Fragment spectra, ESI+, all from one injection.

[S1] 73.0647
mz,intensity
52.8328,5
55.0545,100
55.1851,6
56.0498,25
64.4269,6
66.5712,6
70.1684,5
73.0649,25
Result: Likely formula C4H8O ([M+H]+, ion C4H9O+). Class: Organooxygen compounds. Confidence 0.95. RT = 15.1 min.
Peaks: 55.0545: C4H7+; 73.0649: C4H9O+ (precursor)
Structure candidates for C4H8O [M+H]+, most likely first: 2-methylpropanal, CC(C)C=O: 0.23; Butanone, CCC(C)=O: 0.16; Butanal, CCCC=O: 0.14; other: 0.47

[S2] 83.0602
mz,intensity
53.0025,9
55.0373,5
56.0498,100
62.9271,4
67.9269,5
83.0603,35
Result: Likely formula C4H6N2 ([M+H]+, ion C4H7N2+). Class: Azoles. A better scan would help confirm this. Confidence 0.92. RT = 15.2 min.
Peaks: 56.0498: C3H6N+; 83.0603: C4H7N2+ (precursor)
Structure candidates for C4H6N2 [M+H]+, most likely first: Fomepizole, Cc1cn[nH]c1: 0.37; 1-Methylimidazole, Cn1ccnc1: 0.07; 4-methylimidazole, Cc1cnc[nH]1: 0.05; other: 0.51

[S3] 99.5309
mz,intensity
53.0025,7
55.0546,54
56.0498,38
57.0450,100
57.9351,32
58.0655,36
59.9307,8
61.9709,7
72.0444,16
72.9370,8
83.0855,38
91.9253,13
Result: No formula scored well. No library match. RT = 15.2 min

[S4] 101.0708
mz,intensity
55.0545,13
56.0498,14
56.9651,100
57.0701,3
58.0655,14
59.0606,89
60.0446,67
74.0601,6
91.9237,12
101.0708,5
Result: Composition C4H9N2O+; not identified further. Confidence 0.95. RT = 15.1 min.
Peaks: 56.0498: C3H6N+; 58.0655: C3H8N+; 59.0606: C2H7N2+; 60.0446: C2H6NO+; 74.0601: C3H8NO+; 101.0708: C4H9N2O+ (precursor)

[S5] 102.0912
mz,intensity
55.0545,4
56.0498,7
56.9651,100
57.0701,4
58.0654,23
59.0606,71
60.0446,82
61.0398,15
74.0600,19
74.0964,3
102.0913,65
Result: Composition C5H12NO+; not identified further. RT = 15.1 min

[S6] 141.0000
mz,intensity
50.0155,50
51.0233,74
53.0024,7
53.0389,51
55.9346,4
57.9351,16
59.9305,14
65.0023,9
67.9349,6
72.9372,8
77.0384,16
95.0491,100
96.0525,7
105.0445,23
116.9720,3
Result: Composition C6H5O2S+; not identified further. Class: Benzene and substituted derivatives. Confidence 0.99. RT = 15.1 min.
Peaks: 50.0155: C4H2+•; 51.0233: C4H3+; 53.0024: C3HO+; 53.0389: C4H5+; 65.0023: C4HO+; 77.0384: C6H5+

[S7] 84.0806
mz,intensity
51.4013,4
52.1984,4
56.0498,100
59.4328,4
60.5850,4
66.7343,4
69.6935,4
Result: Likely formula C5H9N ([M+H]+, ion C5H10N+). A better scan would help confirm this. Confidence 0.87. RT = 15.1 min.
Peaks: 56.0498: C3H6N+
Structure candidates for C5H9N [M+H]+, most likely first: 2-Methylbutyronitrile, CCC(C)C#N: 0.10; other: 0.90

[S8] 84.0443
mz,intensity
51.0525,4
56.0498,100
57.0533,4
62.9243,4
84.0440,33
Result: Likely formula C4H5NO ([M+H]+, ion C4H6NO+). Confidence 0.81. RT = 15.1 min.
Peaks: 56.0498: C3H6N+; 84.0440: C4H6NO+ (precursor)

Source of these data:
Source: Homo sapiens
Instrument: Q Exactive
Material: plasma
Clinical group: first episode psychosis
Dataset: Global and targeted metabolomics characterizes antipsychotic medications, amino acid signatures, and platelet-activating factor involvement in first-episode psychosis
